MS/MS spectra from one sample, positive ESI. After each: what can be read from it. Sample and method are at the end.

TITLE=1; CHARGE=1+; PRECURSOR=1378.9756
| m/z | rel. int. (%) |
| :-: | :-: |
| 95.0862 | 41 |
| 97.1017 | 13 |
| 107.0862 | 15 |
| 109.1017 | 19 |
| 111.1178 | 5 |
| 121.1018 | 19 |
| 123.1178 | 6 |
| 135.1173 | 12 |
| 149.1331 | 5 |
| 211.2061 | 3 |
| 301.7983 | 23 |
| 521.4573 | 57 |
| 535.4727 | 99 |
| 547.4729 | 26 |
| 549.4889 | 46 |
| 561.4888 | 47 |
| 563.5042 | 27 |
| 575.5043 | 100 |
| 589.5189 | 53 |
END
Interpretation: By mass alone: 149.1331 C11H17+, 135.1173 C10H15+, 123.1178 C9H15+, 121.1018 C9H13+, 109.1017 C8H13+, 107.0862 C8H11+, 97.1017 C7H13+, 95.0862 C7H11+. RT 9.4 min. CE 40.

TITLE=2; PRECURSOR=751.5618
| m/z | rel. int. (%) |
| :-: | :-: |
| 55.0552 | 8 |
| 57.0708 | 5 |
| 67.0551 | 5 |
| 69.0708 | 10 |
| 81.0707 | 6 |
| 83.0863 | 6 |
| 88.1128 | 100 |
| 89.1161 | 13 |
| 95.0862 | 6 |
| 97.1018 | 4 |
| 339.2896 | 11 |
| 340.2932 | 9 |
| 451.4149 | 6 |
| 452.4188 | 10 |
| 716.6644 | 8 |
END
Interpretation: By mass alone: 95.0862 C7H11+, 88.1128 C5H14N+, 83.0863 C6H11+, 81.0707 C6H9+, 69.0708 C5H9+, 67.0551 C5H7+. RT 9.4 min. CE 40.

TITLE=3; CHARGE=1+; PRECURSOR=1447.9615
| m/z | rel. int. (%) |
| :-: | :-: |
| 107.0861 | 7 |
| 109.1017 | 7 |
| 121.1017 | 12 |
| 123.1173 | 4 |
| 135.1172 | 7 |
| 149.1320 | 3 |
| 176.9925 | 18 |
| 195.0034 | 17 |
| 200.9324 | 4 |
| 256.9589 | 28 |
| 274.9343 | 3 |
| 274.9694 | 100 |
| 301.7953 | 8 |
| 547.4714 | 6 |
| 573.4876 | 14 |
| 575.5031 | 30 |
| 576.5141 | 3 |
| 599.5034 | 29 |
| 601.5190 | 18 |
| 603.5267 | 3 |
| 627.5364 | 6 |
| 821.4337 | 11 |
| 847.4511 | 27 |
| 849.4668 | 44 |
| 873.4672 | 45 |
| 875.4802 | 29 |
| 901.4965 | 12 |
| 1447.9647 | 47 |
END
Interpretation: Tentatively the lipid CL 70:6 (C79H142O17P2, [M+Na]+). Some main peaks are unassigned, so the spectrum may be mixed. RT 9.4 min. CE 40.

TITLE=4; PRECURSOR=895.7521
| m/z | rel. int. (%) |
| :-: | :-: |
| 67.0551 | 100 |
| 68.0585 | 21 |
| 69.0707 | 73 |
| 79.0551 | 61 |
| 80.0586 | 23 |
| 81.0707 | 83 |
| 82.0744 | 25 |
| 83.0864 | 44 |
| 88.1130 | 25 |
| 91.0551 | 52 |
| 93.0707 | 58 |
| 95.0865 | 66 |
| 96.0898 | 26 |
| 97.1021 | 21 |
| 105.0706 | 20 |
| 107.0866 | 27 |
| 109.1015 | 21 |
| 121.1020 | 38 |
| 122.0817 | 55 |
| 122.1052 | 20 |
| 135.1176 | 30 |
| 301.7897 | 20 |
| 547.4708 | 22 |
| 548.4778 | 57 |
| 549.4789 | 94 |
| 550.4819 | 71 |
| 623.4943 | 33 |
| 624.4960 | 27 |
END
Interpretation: By mass alone: 135.1176 C10H15+, 122.0817 C4H12NO3+, 121.1020 C9H13+, 109.1015 C8H13+, 107.0866 C8H11+, 105.0706 C8H9+, 97.1021 C7H13+, 95.0865 C7H11+, 93.0707 C7H9+, 91.0551 C7H7+, 88.1130 C5H14N+, 83.0864 C6H11+, 81.0707 C6H9+, 79.0551 C6H7+, 69.0707 C5H9+, 67.0551 C5H7+. RT 9.4 min. CE 40.

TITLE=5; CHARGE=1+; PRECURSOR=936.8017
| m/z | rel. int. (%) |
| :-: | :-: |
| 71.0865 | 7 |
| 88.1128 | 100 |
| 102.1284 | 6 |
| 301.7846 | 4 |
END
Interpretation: Tentative composition C60H106NO6+. RT 9.4 min. CE 40.
Annotated peaks: m/z 71.0865 C5H11+

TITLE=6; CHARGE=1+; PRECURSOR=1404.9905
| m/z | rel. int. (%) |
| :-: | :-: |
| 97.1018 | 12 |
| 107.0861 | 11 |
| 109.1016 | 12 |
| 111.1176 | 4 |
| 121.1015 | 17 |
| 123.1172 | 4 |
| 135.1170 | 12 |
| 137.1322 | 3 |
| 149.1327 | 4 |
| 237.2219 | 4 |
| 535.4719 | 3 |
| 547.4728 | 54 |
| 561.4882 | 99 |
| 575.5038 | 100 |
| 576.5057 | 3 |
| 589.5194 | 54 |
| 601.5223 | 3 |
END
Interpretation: By mass alone: 121.1015 C9H13+, 109.1016 C8H13+, 107.0861 C8H11+, 97.1018 C7H13+. RT 9.4 min. CE 40.

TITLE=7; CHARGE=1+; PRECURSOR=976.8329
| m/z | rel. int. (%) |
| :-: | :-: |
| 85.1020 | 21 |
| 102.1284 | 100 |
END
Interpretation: Tentative composition C63H110NO6+. RT 9.5 min. CE 40.
Annotated peaks: m/z 85.1020 C6H13+

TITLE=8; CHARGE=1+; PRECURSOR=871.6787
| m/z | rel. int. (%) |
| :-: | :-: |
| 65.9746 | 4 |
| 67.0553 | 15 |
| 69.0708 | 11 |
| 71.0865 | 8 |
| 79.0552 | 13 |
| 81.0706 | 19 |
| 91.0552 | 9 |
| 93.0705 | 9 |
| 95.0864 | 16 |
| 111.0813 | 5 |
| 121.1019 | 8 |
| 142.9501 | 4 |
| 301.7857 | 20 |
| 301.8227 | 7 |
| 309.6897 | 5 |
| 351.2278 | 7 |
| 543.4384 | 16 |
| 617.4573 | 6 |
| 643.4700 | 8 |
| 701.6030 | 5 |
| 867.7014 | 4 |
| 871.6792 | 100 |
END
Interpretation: Ion formula C55H92NaO6+; adduct and structure open. Class: Glycerolipids. RT 9.5 min. CE 40.
Annotated peaks: m/z 67.0553 C5H7+; m/z 69.0708 C5H9+; m/z 71.0865 C5H11+; m/z 79.0552 C6H7+; m/z 81.0706 C6H9+; m/z 91.0552 C7H7+; m/z 93.0705 C7H9+; m/z 95.0864 C7H11+; m/z 111.0813 C7H11O+; m/z 121.1019 C9H13+; m/z 617.4573 C39H62NaO4+; m/z 871.6792 C55H92NaO6+ (precursor)

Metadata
Source: Homo sapiens
Instrument: Thermo Q Exactive HF hybrid Orbitrap
Time: 4 days
Strain: A549
Treatment: mock infection (DMEM only)
Material: A549 cells
Title: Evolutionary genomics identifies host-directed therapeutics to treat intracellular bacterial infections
